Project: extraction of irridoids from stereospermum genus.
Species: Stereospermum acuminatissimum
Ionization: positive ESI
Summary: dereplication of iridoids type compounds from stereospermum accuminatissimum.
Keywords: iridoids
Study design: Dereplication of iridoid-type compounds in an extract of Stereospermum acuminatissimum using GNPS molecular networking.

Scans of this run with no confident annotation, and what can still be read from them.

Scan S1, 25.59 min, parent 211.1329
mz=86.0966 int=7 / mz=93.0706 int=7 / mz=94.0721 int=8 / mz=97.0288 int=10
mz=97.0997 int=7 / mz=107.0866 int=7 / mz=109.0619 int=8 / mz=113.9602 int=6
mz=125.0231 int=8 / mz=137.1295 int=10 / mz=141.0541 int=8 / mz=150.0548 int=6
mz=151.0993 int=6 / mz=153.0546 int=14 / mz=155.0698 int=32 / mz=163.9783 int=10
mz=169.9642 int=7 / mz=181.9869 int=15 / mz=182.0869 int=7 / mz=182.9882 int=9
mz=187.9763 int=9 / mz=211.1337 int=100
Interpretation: Fragments with one fitting formula: 153.0546 C8H9O3+, 125.0231 C6H5O3+, 97.0288 C5H5O2+, 86.0966 C5H12N+. Possible markers: 86.0966 (leucine or isoleucine immonium).

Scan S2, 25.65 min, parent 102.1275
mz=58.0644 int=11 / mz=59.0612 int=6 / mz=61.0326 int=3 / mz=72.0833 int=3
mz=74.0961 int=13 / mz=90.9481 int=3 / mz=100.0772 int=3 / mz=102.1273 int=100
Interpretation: [M+H]+ of C6H15N; best candidate, uncertain: Triethylamine, CCN(CC)CC. A better scan would help confirm this. Confidence 0.63.
Annotated peaks: 58.0644 C3H8N+ (loss of C3H8) | 74.0961 C4H12N+ (loss of C2H4) | 102.1273 C6H16N+ (precursor)
Structure candidates for C6H15N [M+H]+, most likely first: Triethylamine, CCN(CC)CC: 63% | something else: 37%

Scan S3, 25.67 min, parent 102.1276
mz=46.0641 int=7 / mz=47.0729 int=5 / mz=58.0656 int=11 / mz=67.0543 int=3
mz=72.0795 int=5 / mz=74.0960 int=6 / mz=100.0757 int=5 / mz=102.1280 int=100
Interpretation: The ion is C6H16N+. A better scan would help confirm this.

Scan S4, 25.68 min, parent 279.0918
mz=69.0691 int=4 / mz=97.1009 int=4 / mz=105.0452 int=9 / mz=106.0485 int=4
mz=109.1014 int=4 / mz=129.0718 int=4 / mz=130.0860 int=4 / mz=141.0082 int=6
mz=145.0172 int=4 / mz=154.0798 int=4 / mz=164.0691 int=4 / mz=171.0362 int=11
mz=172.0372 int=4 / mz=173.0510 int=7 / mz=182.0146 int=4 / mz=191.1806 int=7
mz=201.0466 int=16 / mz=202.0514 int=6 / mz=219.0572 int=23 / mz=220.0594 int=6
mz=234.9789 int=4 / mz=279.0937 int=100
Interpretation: Best ion formula, uncertain: C18H16OP+.

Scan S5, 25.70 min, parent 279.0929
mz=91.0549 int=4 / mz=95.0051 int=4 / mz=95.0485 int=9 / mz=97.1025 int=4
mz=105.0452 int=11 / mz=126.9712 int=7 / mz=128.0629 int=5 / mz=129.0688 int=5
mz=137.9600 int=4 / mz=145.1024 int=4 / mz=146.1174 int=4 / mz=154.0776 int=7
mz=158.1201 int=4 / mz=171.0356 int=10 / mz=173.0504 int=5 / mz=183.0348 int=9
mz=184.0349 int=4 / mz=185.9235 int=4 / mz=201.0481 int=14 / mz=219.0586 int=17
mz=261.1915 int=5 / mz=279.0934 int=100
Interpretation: The ion is C18H16OP+.

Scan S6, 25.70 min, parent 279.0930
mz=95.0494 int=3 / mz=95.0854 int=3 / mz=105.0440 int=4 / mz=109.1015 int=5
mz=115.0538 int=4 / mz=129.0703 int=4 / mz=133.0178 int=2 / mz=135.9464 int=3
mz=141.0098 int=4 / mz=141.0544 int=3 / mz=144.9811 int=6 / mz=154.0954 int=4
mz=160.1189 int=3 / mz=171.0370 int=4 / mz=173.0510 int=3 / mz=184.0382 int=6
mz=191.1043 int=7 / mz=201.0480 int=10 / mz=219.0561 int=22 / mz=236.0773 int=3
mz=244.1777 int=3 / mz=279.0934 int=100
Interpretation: Best ion formula, uncertain: C18H16OP+.

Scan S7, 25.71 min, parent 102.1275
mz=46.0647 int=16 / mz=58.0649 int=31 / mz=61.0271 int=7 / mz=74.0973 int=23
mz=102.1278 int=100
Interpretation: Tentatively Triethylamine, CCN(CC)CC or a related isomer (C6H15N, [M+H]+). Class: Organonitrogen compounds. Confidence 0.51.
Annotated peaks: 46.0647 C2H8N+ (loss of C4H8) | 58.0649 C3H8N+ (loss of C3H8) | 74.0973 C4H12N+ (loss of C2H4) | 102.1278 C6H16N+ (precursor)
Structure candidates for C6H15N [M+H]+, most likely first: Triethylamine, CCN(CC)CC: 48% | something else: 52%

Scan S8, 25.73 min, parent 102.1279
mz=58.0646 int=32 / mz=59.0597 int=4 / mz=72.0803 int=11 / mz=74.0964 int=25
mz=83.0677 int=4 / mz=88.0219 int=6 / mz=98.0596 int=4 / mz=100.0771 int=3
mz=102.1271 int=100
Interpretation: Likely formula C6H15N ([M+H]+, ion C6H16N+). Confidence 0.87.
Annotated peaks: 58.0646 C3H8N+ (loss of C3H8) | 72.0803 C4H10N+ (loss of C2H6) | 74.0964 C4H12N+ (loss of C2H4) | 102.1271 C6H16N+ (precursor)
Structure candidates for C6H15N [M+H]+, most likely first: Triethylamine, CCN(CC)CC: 47% | something else: 53%

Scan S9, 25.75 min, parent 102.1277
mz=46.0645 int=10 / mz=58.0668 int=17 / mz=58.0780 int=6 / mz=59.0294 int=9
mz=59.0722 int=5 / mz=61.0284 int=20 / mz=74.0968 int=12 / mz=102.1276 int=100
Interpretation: Likely formula C6H15N ([M+H]+, ion C6H16N+).

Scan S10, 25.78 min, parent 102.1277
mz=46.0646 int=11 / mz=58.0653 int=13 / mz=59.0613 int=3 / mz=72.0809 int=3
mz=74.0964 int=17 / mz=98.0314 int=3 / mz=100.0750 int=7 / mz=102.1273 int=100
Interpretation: Tentatively Triethylamine, CCN(CC)CC or a related isomer (C6H15N, [M+H]+). Confidence 0.50.
Annotated peaks: 46.0646 C2H8N+ (loss of C4H8) | 58.0653 C3H8N+ (loss of C3H8) | 72.0809 C4H10N+ (loss of C2H6) | 74.0964 C4H12N+ (loss of C2H4) | 102.1273 C6H16N+ (precursor)
Structure candidates for C6H15N [M+H]+, most likely first: Triethylamine, CCN(CC)CC: 48% | something else: 52%

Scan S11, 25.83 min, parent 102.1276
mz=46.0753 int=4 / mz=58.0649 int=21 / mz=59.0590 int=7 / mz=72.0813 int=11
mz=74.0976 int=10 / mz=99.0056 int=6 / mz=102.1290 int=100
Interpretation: [M+H]+ of C6H15N; best candidate, uncertain: Triethylamine, CCN(CC)CC. A better scan would help confirm this. Confidence 0.63.
Annotated peaks: 58.0649 C3H8N+ (loss of C3H8) | 72.0813 C4H10N+ (loss of C2H6)
Structure candidates for C6H15N [M+H]+, most likely first: Triethylamine, CCN(CC)CC: 63% | something else: 37%

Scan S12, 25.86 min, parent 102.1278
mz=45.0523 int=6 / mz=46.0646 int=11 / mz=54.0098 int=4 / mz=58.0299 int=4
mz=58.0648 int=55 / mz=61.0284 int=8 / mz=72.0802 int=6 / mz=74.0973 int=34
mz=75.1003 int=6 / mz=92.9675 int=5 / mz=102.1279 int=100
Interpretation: [M+H]+ of C6H15N; best candidate, uncertain: Triethylamine, CCN(CC)CC. A better scan would help confirm this. Confidence 0.66.
Annotated peaks: 46.0646 C2H8N+ (loss of C4H8) | 58.0648 C3H8N+ (loss of C3H8) | 72.0802 C4H10N+ (loss of C2H6) | 74.0973 C4H12N+ (loss of C2H4) | 102.1279 C6H16N+ (precursor)
Structure candidates for C6H15N [M+H]+, most likely first: Triethylamine, CCN(CC)CC: 66% | something else: 34%

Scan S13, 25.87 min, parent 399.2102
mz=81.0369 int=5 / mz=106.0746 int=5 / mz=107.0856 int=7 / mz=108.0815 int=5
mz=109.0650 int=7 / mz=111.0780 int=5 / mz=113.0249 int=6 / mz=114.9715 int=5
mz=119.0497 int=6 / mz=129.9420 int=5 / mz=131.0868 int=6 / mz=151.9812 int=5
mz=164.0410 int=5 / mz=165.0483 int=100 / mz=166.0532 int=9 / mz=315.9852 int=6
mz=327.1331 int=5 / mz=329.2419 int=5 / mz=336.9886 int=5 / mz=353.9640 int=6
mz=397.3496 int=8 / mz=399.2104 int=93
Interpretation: Fragments with one fitting formula: 109.0650 C7H9O+, 107.0856 C8H11+.

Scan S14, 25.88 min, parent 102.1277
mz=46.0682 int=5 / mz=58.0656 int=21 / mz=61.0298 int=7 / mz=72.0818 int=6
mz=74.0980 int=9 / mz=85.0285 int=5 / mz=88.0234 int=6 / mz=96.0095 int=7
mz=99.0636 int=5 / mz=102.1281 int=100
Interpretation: The ion is C6H16N+. A better scan would help confirm this.

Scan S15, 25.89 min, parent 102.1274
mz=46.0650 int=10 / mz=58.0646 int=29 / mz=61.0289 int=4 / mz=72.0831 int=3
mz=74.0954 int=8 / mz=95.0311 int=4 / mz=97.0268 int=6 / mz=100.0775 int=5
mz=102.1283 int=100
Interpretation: [M+H]+ of C6H15N, probably Triethylamine, CCN(CC)CC. Confidence 0.71.
Annotated peaks: 46.0650 C2H8N+ (loss of C4H8) | 58.0646 C3H8N+ (loss of C3H8) | 102.1283 C6H16N+ (precursor)
Structure candidates for C6H15N [M+H]+, most likely first: Triethylamine, CCN(CC)CC: 71% | something else: 29%
